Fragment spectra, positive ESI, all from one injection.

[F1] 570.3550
104.1069; 100 C5H14NO+
511.2790; 79 C25H45NaO7P+ loss of C3H9N
570.3522; 74 C28H54NNaO7P+ (precursor)
86.0964; 11 C5H12N+
512.2838; 5
365.3026; 5 C21H42NaO3+
133.0833; 2
105.1072; 2
What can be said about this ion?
Tentatively the lipid LPC 20:2 (C28H54NO7P, [M+Na]+).

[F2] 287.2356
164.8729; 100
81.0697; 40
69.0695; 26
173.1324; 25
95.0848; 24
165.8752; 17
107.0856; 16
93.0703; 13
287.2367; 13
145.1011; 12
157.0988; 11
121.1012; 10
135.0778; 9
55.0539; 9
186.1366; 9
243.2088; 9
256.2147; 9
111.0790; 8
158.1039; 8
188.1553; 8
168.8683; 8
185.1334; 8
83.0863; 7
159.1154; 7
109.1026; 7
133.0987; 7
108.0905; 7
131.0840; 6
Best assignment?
By mass alone: 173.1324 C13H17+, 145.1011 C11H13+, 121.1012 C9H13+, 107.0856 C8H11+, 93.0703 C7H9+, 81.0697 C6H9+, 69.0695 C5H9+, 55.0539 C4H7+.

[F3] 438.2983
44.0501; 100 C2H6N+
266.2838; 96 C18H36N+
284.2940; 44 C18H38NO+
438.2966; 30 C21H45NO6P+ (precursor)
420.2870; 26 C21H43NO5P+ loss of H2O
155.0102; 12 C3H8O5P+
267.2880; 11
364.2600; 10 C18H39NO4P+ loss of C3H6O2
142.0264; 4
84.0812; 3
285.2962; 3
95.0854; 3
Best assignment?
Likely the lipid LPE O-16:1 (C21H44NO6P, [M+H]+).

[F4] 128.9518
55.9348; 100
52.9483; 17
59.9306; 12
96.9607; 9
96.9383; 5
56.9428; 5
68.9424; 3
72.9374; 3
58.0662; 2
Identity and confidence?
Reads as inorganic or metal-containing ion.

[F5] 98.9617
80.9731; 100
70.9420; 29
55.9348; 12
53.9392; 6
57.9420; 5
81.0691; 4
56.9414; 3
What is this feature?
Reads as inorganic or metal-containing ion.

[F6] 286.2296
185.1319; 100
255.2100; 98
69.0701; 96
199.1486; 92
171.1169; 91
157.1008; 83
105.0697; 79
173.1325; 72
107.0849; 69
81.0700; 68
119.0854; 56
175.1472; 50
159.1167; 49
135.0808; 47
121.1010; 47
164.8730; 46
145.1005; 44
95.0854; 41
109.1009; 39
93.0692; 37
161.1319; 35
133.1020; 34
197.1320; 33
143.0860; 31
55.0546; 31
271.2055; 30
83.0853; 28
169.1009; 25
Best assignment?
By mass alone: 173.1325 C13H17+, 171.1169 C13H15+, 159.1167 C12H15+, 121.1010 C9H13+, 119.0854 C9H11+, 109.1009 C8H13+, 95.0854 C7H11+, 83.0853 C6H11+, 81.0700 C6H9+, 69.0701 C5H9+, 55.0546 C4H7+.

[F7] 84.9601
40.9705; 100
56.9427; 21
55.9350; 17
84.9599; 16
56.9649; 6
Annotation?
Reads as inorganic or metal-containing ion.

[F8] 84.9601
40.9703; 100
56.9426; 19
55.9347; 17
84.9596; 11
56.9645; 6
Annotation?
Reads as inorganic or metal-containing ion.

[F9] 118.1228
44.0501; 100 C2H6N+ loss of C4H10O
58.0657; 56 C3H8N+ loss of C3H8O
72.0810; 54 C4H10N+ loss of C2H6O
59.0735; 50
45.0340; 41 C2H5O+ loss of C4H11N
100.1120; 31 C6H14N+ loss of H2O
74.0969; 16 C4H12N+ loss of C2H4O
118.1216; 13 C6H16NO+ (precursor)
72.9359; 5
46.0654; 5 C2H8N+ loss of C4H8O
76.9331; 4
71.9297; 3
67.9354; 3
70.0649; 2
What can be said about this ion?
Likely N,N-Diethylethanolamine, CCN(CC)CCO (C6H15NO, [M+H]+). Class: Organonitrogen compounds.
Structure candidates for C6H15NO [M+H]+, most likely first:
N,N-Diethylethanolamine, CCN(CC)CCO (80%)
none of these (20%)

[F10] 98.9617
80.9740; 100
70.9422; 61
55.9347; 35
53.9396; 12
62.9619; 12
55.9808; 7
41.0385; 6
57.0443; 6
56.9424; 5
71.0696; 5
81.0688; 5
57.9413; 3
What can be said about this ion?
Reads as inorganic or metal-containing ion.

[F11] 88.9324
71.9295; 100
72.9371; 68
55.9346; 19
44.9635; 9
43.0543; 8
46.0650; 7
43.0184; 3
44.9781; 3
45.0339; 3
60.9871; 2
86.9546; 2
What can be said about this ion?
Reads as inorganic or metal-containing ion.

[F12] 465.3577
429.3361; 100 C28H45O3+ loss of 2 H2O
411.3259; 44 C28H43O2+ loss of 3 H2O
447.3424; 31
313.2488; 17
95.0861; 16 C7H11+
401.3385; 16
315.2252; 14
71.0852; 14 C5H11+
319.2618; 14
393.3119; 13
159.1155; 12
125.0973; 11
303.2385; 11
430.3331; 11
387.3235; 11
195.1719; 11
99.0811; 11 C6H11O+
317.2482; 10 C21H33O2+
331.2625; 10 C22H35O2+
297.2212; 10
412.3286; 10
97.0670; 9
287.2341; 8
141.1251; 8
86.0663; 8
69.0677; 8
143.0821; 7
305.2473; 7 C20H33O2+
Annotation?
Ion formula probably C28H49O5+. The call may need more than this one scan.

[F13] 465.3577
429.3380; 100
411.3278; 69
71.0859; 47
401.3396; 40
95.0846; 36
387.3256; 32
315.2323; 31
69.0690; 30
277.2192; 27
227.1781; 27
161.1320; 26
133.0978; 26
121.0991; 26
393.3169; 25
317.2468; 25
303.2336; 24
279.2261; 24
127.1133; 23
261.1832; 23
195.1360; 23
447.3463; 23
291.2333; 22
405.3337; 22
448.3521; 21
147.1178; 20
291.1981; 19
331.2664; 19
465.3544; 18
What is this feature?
Ion formula C28H49O5+; adduct and structure open.

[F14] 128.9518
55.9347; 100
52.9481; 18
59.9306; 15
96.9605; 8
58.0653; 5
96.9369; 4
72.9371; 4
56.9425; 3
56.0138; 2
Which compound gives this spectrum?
Reads as inorganic or metal-containing ion.

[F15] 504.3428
445.2687; 100 C21H43NaO6P+ loss of C3H9N
104.1069; 74 C5H14NO+
504.3410; 43 C24H52NNaO6P+ (precursor)
86.0963; 10 C5H12N+
446.2732; 7
What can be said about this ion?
Tentatively the lipid LPC O-16:0 (C24H52NO6P, [M+Na]+).

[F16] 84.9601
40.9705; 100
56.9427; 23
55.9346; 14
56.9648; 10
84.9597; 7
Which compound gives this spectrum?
Reads as inorganic or metal-containing ion.

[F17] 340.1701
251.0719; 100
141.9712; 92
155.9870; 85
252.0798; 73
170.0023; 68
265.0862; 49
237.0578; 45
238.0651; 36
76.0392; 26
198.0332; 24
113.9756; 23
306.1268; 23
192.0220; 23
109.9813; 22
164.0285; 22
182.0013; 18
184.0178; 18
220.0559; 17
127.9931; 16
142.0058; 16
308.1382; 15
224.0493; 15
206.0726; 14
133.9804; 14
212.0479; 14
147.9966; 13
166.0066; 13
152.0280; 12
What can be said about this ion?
By mass alone: 76.0392 C2H6NO2+.

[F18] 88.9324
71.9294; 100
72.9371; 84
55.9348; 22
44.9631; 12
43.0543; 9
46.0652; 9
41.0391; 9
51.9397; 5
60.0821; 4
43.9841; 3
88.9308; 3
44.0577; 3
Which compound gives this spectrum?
Reads as inorganic or metal-containing ion.

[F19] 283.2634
43.0182; 100 C2H3O+
81.0694; 62 C6H9+
69.0701; 50 C5H9+
55.0546; 48 C4H7+
57.0703; 47 C4H9+
95.0853; 44 C7H11+
83.0854; 33 C6H11+
71.0500; 27 C4H7O+
97.0647; 26 C6H9O+
67.0545; 26 C5H7+
93.0716; 25
71.0860; 24 C5H11+
107.0858; 21 C8H11+
283.2625; 20 C18H35O2+ (precursor)
109.1001; 20
265.2512; 18
83.0491; 17 C5H7O+
123.1156; 17
45.0339; 15 C2H5O+
165.1635; 14 C12H21+
79.0540; 13 C6H7+
135.1153; 13
59.0486; 12 C3H7O+
89.0595; 10
41.0396; 10
97.1017; 10 C7H13+
191.1790; 9
121.1011; 8 C9H13+
What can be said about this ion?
Likely formula C18H34O2 ([M+H]+, ion C18H35O2+). Class: Fatty Acyls.

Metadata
Species: Homo sapiens
MS platform: 6545 Q-TOF LC/MS
This injection: dose: 05 uL injection
Data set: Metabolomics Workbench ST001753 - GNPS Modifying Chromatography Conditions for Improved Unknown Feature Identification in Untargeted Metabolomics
